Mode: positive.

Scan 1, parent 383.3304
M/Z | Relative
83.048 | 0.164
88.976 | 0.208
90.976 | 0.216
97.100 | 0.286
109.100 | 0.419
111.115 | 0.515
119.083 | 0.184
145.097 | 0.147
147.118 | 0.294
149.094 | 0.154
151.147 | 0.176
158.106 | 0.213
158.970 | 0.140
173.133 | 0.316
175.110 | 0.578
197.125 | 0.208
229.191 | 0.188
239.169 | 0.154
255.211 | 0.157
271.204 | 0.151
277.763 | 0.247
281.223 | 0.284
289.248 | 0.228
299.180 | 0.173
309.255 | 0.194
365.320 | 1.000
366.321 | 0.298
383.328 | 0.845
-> Ion formula C27H43O+; adduct and structure open.

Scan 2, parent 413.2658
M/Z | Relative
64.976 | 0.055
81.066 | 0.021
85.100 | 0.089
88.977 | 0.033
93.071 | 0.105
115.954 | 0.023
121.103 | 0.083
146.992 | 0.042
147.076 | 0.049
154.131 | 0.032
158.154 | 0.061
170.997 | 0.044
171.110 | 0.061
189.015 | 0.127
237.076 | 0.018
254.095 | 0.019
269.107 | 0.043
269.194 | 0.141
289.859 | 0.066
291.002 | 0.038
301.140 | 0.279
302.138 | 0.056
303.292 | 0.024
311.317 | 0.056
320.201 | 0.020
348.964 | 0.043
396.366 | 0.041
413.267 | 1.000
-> C24H38NaO4+; most likely C24H38O4 as [M+Na]+. No structure assigned.

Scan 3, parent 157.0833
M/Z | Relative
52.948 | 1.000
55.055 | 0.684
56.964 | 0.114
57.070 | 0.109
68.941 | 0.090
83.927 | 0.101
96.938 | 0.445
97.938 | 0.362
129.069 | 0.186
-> Low-mass fragments fit 57.070 C4H9+. No formula scored well. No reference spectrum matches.

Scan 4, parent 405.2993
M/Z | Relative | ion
41.038 | 0.047 | C3H5+
43.054 | 0.117 | C3H7+
57.070 | 1.000 | C4H9+
71.086 | 0.930 | C5H11+
72.087 | 0.073 | 
85.101 | 0.250 | C6H13+
111.118 | 0.040 | 
131.082 | 0.063 | 
145.103 | 0.053 | 
149.023 | 0.162 | C8H5O3+
151.147 | 0.084 | C11H19+
238.076 | 0.042 | 
-> [M+H]+ of C25H40O4; a weak lead is 2-O-(6-methylheptyl) 1-O-nonyl benzene-1,2-dicarboxylate, CCCCCCCCCOC(=O)c1ccccc1C(=O)OCCCCCC(C)C or something close to it. Likely class: Benzene and substituted derivatives. Estimated probability 0.50.

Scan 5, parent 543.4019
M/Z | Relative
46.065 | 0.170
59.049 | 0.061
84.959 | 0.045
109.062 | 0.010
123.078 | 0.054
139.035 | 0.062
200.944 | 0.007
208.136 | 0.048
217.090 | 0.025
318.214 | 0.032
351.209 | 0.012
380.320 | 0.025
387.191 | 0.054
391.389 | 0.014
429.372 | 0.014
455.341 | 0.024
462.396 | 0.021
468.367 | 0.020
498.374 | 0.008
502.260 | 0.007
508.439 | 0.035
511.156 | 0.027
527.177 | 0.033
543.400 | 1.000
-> Best ion formula, uncertain: C32H56NaO5+. Another ion of the same compound would help confirm this.

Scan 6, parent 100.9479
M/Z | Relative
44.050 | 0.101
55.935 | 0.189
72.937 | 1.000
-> Likely inorganic or metal-containing ion. Estimated probability 0.80.

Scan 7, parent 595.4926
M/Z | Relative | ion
67.054 | 0.244 | C5H7+
71.084 | 0.172 | C5H11+
81.069 | 0.249 | C6H9+
109.101 | 0.204 | C8H13+
113.095 | 0.190 | C7H13O+
135.116 | 0.224 | C10H15+
157.123 | 0.180 | 
167.105 | 0.241 | 
167.138 | 0.164 | 
169.122 | 0.562 | C10H17O2+
181.155 | 0.282 | 
185.116 | 0.907 | C10H17O3+
221.192 | 0.228 | 
245.227 | 0.178 | 
262.219 | 0.197 | 
279.232 | 0.566 | C18H31O2+
281.244 | 0.246 | 
319.274 | 0.161 | 
357.351 | 0.307 | C26H45+
375.361 | 0.480 | C26H47O+
391.360 | 0.233 | 
403.354 | 0.158 | C27H47O2+
405.365 | 0.281 | 
435.346 | 0.296 | C27H47O4+
541.462 | 0.299 | C36H61O3+
559.470 | 1.000 | C36H63O4+
577.483 | 0.526 | C36H65O5+
578.482 | 0.265 | 
-> Best ion formula, uncertain: C36H67O6+. Estimated probability 0.80.

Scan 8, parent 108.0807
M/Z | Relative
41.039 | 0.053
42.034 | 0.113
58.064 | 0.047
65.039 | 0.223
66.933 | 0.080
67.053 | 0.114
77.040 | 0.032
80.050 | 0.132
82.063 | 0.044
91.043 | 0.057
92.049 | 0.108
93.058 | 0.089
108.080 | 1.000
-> Best ion formula, uncertain: C7H10N+. This spectrum alone may not be enough to confirm it.

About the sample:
Sample origin: Homo sapiens
Acquired on: 6545 Q-TOF LC/MS
Study: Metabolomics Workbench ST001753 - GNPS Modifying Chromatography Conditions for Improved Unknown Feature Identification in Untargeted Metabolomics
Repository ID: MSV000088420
